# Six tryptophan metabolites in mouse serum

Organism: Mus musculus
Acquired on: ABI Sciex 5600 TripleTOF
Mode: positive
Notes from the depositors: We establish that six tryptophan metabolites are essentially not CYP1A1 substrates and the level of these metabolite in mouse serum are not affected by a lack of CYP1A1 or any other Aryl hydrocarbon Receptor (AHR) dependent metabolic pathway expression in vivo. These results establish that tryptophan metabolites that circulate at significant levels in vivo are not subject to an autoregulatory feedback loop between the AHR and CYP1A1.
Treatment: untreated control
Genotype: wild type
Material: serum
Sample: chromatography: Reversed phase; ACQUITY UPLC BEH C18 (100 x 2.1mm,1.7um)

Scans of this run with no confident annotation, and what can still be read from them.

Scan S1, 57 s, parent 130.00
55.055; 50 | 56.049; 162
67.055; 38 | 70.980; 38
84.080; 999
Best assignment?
Likely inorganic or metal-containing ion. A better scan would help confirm this. Confidence 0.78.

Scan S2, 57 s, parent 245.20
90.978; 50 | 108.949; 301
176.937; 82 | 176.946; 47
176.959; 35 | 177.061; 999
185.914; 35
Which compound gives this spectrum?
Likely inorganic or metal-containing ion. A better scan would help confirm this. Confidence 0.78.

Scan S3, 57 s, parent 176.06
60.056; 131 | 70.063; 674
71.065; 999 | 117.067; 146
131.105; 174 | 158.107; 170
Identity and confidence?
Likely inorganic or metal-containing ion. A better scan would help confirm this. Confidence 0.78.

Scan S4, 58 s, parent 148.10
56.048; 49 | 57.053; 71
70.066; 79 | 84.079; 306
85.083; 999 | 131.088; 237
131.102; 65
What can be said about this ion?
Likely inorganic or metal-containing ion. A better scan would help confirm this. Confidence 0.78.

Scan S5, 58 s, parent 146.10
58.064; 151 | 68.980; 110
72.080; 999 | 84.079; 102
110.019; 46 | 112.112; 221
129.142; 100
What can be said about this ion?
Likely inorganic or metal-containing ion. A better scan would help confirm this. Confidence 0.78.

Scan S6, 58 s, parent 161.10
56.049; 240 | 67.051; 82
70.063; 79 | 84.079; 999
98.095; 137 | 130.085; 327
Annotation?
Likely inorganic or metal-containing ion. A better scan would help confirm this. Confidence 0.78.

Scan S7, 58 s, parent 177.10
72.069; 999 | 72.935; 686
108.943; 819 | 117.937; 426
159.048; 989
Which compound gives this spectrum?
Likely inorganic or metal-containing ion. A better scan would help confirm this. Confidence 0.78.

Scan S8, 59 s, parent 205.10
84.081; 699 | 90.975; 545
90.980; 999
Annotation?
Likely inorganic or metal-containing ion. A better scan would help confirm this. Confidence 0.78.

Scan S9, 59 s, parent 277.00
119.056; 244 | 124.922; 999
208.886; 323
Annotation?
Likely inorganic or metal-containing ion. A better scan would help confirm this. Confidence 0.78.

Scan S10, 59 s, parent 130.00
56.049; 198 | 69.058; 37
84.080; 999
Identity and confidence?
Likely inorganic or metal-containing ion. A better scan would help confirm this. Confidence 0.78.

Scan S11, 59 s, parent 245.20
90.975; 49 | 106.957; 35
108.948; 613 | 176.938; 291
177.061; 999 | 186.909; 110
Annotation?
Likely inorganic or metal-containing ion. A better scan would help confirm this. Confidence 0.78.

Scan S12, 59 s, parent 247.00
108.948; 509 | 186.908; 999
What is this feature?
Likely inorganic or metal-containing ion. A better scan would help confirm this. Confidence 0.78.

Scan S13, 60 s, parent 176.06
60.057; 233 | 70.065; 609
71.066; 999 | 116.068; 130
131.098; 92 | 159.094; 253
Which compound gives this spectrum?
Likely inorganic or metal-containing ion. A better scan would help confirm this. Confidence 0.78.

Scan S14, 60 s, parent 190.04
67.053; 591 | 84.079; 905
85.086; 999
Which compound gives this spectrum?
Likely inorganic or metal-containing ion. A better scan would help confirm this. Confidence 0.78.

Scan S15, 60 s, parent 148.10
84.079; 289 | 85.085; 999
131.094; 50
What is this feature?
Likely inorganic or metal-containing ion. A better scan would help confirm this. Confidence 0.78.

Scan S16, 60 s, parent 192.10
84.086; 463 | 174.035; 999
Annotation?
Likely inorganic or metal-containing ion. A better scan would help confirm this. Confidence 0.78.

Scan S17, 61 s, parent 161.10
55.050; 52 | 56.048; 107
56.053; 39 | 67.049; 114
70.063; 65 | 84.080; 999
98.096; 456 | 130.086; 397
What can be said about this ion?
Likely inorganic or metal-containing ion. A better scan would help confirm this. Confidence 0.78.

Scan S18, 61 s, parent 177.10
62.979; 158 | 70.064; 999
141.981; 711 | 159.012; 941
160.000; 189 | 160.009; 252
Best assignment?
Likely inorganic or metal-containing ion. A better scan would help confirm this. Confidence 0.78.

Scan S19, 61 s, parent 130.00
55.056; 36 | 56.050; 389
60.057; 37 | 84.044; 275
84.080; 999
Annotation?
Likely inorganic or metal-containing ion. A better scan would help confirm this. Confidence 0.78.
